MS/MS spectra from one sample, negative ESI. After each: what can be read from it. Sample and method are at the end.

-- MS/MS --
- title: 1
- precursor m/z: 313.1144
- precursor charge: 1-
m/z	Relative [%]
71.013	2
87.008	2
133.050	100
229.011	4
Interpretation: Tentative composition C11H21O10-. Confidence 0.81. tR 444 s. Energy setting: 30.
Assigned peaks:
  133.050 = C5H9O4-

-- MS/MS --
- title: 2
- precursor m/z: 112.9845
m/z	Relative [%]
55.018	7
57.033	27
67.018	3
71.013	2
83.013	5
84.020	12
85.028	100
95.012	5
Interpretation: Ion formula C2F3O2-; adduct and structure open. Some main peaks are unassigned, so the spectrum may be mixed. The spectrum may be mixed. tR 446 s. Energy setting: 30.

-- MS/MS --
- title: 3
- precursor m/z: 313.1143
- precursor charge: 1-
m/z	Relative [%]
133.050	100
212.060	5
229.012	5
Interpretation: Tentative composition C11H21O10-. Confidence 0.81. tR 447 s. Energy setting: 30.
Assigned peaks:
  133.050 = C5H9O4-

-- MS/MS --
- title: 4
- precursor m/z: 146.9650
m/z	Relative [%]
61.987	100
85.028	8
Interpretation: Reads as inorganic or metal-containing ion. Confidence 0.65. tR 449 s. Energy setting: 30.

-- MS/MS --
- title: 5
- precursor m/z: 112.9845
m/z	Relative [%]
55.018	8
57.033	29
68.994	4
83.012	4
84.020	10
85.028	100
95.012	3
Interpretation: Ion formula C2F3O2-; adduct and structure open. Some main peaks are unassigned, so the spectrum may be mixed. The spectrum may be mixed. tR 450 s. Energy setting: 30.

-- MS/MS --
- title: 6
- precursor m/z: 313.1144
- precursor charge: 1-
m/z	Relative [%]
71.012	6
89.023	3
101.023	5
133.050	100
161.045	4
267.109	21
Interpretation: Tentative composition C11H21O10-. Confidence 0.81. tR 451 s. Energy setting: 30.
Assigned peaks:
  133.050 = C5H9O4-
  101.023 = C4H5O3-
  71.012 = C3H3O2-

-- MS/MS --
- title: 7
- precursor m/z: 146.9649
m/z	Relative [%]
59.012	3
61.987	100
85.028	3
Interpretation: Reads as inorganic or metal-containing ion. A better scan would help confirm this. Confidence 0.78. tR 452 s. Energy setting: 30.

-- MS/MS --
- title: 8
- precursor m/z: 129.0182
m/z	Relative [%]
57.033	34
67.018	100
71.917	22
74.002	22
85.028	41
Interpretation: Tentative composition C5H5O4-. May be an in-source fragment. Confidence 0.88. The spectrum may be mixed. tR 453 s. Energy setting: 30.
Assigned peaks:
  85.028 = C4H5O2-
  67.018 = C4H3O-
  57.033 = C3H5O-

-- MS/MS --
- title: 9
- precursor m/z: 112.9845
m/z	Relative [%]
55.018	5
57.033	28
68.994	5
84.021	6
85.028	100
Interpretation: Ion formula C2F3O2-; adduct and structure open. Some main peaks are unassigned, so the spectrum may be mixed. tR 453 s. Energy setting: 30.

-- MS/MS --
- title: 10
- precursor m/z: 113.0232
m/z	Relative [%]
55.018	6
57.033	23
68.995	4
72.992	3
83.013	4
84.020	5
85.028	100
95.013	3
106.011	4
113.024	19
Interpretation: Likely formula C5H6O3 ([M-H]-, ion C5H5O3-). Confidence 0.88. The spectrum may be mixed. tR 454 s. Energy setting: 30.
Candidates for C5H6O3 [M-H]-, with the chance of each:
  CC1=C(O)C(=O)CO1, p=0.39
  2-methyloxolane-3,4-dione, CC1OCC(=O)C1=O, p=0.06
  3-hydroxy-2H-pyran-5-one, O=C1C=C(O)COC1, p=0.04
  not listed, p=0.51
Assigned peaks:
  113.024 = C5H5O3- precursor
  85.028 = C4H5O2-
  57.033 = C3H5O-
  55.018 = C3H3O-

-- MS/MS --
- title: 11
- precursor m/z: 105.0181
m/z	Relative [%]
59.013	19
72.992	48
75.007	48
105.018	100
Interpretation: Tentative composition C3H5O4-. Confidence 0.85. tR 454 s. Energy setting: 30.
Assigned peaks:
  105.018 = C3H5O4- precursor
  75.007 = C2H3O3-
  72.992 = C2HO3-
  59.013 = C2H3O2-

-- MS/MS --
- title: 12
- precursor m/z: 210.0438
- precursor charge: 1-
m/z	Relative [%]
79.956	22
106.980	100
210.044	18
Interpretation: Likely formula C6H13NO5S ([M-H]-, ion C6H12NO5S-). Class: Organic sulfonic acids and derivatives. Confidence 0.75. tR 454 s. Energy setting: 30.
Candidates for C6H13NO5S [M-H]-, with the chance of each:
  O=S(=O)(O)CC[N+]1([O-])CCOCC1 (in silico), p=0.12
  CCON(CCS(=O)(=O)O)C(C)=O (in silico), p=0.03
  not listed, p=0.85
Assigned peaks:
  210.044 = C6H12NO5S- precursor
  106.980 = C2H3O3S-

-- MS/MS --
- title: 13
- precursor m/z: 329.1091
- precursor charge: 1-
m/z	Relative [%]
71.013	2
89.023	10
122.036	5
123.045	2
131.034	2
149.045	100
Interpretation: Ranked ion formulas (unconfirmed): C12H17N4O7-, score 0.11. Neutral losses: C6H12O6 to 149.045. Small ions: 89.023 C3H5O3-. tR 455 s. Energy setting: 30.

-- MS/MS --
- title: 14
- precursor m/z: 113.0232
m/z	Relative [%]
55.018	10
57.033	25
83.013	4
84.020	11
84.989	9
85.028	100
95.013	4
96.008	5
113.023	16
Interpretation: Likely formula C5H6O3 ([M-H]-, ion C5H5O3-). Confidence 0.87. The spectrum may be mixed. tR 457 s. Energy setting: 30.
Candidates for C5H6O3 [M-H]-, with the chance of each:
  CC1=C(O)C(=O)CO1, p=0.39
  2-methyloxolane-3,4-dione, CC1OCC(=O)C1=O, p=0.06
  3-hydroxy-2H-pyran-5-one, O=C1C=C(O)COC1, p=0.04
  not listed, p=0.51
Assigned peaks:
  113.023 = C5H5O3- precursor
  85.028 = C4H5O2-
  57.033 = C3H5O-
  55.018 = C3H3O-

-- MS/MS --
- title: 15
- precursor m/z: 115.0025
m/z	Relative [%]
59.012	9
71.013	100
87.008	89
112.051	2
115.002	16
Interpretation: Likely Malic acid, O=C(O)CC(O)C(=O)O (C4H6O5, [M-H-H2O]-). This ion alone may not settle the call. Confidence 0.73. tR 459 s. Energy setting: 30.
Assigned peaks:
  115.002 = C4H3O4- precursor
  87.008 = C3H3O3-
  71.013 = C3H3O2-
  59.012 = C2H3O2- acetate or sugar cross-ring ion

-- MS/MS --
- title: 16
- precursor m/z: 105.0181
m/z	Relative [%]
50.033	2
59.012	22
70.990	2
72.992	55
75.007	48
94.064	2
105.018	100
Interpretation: Tentative composition C3H5O4-. Confidence 0.85. tR 461 s. Energy setting: 30.
Assigned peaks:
  105.018 = C3H5O4- precursor
  75.007 = C2H3O3-
  72.992 = C2HO3-
  59.012 = C2H3O2-

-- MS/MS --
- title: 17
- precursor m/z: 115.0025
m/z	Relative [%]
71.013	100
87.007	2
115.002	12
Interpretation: Tentative composition C4H3O4-. Confidence 0.52. tR 462 s. Energy setting: 30.
Candidates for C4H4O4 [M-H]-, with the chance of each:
  Fumaric acid, O=C(O)C=CC(=O)O, p=0.36
  not listed, p=0.64
Assigned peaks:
  115.002 = C4H3O4- precursor
  71.013 = C3H3O2-

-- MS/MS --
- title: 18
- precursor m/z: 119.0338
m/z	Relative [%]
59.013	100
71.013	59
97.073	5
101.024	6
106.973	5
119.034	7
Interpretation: Tentative composition C4H7O4-. Confidence 0.72. tR 462 s. Energy setting: 30.
Assigned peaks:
  119.034 = C4H7O4- precursor
  101.024 = C4H5O3-
  71.013 = C3H3O2-
  59.013 = C2H3O2-

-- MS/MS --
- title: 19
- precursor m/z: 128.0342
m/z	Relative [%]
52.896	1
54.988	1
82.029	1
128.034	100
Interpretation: Tentative composition C5H6NO3-. May be an in-source fragment. tR 462 s. Energy setting: 30.

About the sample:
Sample origin: Arabidopsis thaliana
Acquired on: Thermo Q Exactive HF hybrid Orbitrap
Material: plant tissue
Method: HILIC amide, negative mode
Title: Arabidopsis Nit1 knockout metabolomics
